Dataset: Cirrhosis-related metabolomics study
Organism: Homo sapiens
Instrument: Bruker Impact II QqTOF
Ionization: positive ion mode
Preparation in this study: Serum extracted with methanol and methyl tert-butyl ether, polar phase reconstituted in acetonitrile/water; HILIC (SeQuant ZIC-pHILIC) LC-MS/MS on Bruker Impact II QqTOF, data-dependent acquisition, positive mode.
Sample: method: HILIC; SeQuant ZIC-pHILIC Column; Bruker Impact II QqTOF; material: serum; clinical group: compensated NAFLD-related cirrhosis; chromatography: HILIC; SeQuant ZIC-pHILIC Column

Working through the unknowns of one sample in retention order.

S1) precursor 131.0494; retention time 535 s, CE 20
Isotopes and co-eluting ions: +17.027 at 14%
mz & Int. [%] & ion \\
103.054 & 100 & C8H7+ loss of CO \\
105.045 & 20 &  \\
ID: Ion formula C9H7O+; adduct and structure open. A better scan would help confirm this. Confidence 0.98.
Possible structures for C9H8O2 [M+H-H2O]+ (probability): 0.30 Cinnamic acid, O=C(O)C=Cc1ccccc1 | 0.70 other

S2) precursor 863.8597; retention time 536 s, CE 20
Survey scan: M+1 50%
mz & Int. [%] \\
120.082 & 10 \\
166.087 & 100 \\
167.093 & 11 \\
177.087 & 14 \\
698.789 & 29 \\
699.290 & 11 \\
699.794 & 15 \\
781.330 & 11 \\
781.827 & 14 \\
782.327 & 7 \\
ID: Likely multiply charged ion. Another ion of the same compound would help confirm this. Confidence 0.90.

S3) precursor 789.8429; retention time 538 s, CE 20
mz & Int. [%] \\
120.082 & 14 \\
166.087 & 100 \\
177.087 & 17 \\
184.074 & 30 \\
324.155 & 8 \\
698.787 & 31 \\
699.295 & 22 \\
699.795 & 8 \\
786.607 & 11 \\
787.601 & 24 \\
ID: Losses from the precursor: C3H9NO2 to 698.787. Fragments with one fitting formula: 120.082 C8H10N+.

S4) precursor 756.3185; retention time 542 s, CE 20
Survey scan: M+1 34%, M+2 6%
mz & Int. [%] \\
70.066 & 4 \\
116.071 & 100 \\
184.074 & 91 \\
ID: Likely multiply charged ion. Another ion of the same compound would help confirm this. Confidence 0.90.

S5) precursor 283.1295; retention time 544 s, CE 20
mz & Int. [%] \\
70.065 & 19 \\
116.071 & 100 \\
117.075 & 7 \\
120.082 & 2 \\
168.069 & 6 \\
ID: Tentative formulas, best first: C13H19N2O5+ 0.26. Fragments with one fitting formula: 116.071 C5H10NO2+, 70.065 C4H8N+.

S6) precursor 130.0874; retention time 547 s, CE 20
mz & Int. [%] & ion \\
86.097 & 100 & C5H12N+ loss of CO2 \\
103.054 & 57 &  \\
ID: Tentative composition C6H12NO2+. Another ion of the same compound would help confirm this. Confidence 0.75.

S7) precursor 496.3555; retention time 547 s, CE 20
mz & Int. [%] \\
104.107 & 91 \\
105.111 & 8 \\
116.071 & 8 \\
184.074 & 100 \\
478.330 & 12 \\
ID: Fragments with one fitting formula: 116.071 C5H10NO2+, 104.107 C5H14NO+.

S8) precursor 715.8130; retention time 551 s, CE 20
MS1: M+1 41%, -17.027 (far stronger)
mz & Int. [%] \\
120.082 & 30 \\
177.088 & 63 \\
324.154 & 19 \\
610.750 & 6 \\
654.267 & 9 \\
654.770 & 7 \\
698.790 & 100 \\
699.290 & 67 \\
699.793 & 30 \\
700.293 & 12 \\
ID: Likely multiply charged ion. Another ion of the same compound would help confirm this. Confidence 0.90.

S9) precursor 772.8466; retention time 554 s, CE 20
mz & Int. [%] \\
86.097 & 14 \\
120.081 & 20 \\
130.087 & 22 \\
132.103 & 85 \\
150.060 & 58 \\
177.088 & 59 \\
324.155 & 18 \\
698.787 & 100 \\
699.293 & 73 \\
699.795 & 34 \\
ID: Likely multiply charged ion. Another ion of the same compound would help confirm this. Confidence 0.90. The spectrum may be mixed.

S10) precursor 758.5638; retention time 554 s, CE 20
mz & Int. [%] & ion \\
116.072 & 7 & C5H10NO2+ \\
184.074 & 97 & C5H15NO4P+ \\
185.078 & 5 &  \\
756.555 & 4 &  \\
758.572 & 100 & C42H81NO8P+ (precursor) \\
ID: Probably PC 34:2, C42H80NO8P, as [M+H]+. A better scan would help confirm this. Confidence 0.73.

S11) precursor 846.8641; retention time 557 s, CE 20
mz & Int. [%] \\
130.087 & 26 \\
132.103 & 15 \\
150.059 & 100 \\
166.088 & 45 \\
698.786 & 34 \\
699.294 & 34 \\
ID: Likely multiply charged ion. Another ion of the same compound would help confirm this. Confidence 0.90.

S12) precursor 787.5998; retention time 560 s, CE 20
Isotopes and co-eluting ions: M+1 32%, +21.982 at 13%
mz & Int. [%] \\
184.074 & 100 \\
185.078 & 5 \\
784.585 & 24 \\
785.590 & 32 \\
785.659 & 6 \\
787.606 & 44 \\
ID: Tentative composition C44H85NO8P+. The selected precursor is its M+1 isotope peak. Confidence 0.72.

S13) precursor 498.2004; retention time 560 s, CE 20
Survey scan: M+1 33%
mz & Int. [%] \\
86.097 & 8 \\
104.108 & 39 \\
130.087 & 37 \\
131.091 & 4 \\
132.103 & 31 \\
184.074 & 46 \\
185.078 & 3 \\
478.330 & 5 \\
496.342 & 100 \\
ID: Fragments with one fitting formula: 104.108 C5H14NO+, 86.097 C5H12N+.

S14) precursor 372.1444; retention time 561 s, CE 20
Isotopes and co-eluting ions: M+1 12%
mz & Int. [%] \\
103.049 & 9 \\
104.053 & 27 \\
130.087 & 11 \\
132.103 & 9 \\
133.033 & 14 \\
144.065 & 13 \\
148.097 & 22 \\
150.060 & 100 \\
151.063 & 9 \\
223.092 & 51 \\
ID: Tentative composition C15H27KNO7+. Another ion of the same compound would help confirm this.

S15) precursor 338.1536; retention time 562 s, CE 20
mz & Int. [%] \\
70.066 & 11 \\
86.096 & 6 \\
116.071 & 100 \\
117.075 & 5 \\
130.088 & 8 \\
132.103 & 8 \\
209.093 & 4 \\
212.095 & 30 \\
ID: Tentative formulas, best first: C16H24N3O3S+ 0.27. Fragments with one fitting formula: 116.071 C5H10NO2+, 86.096 C5H12N+, 70.066 C4H8N+.
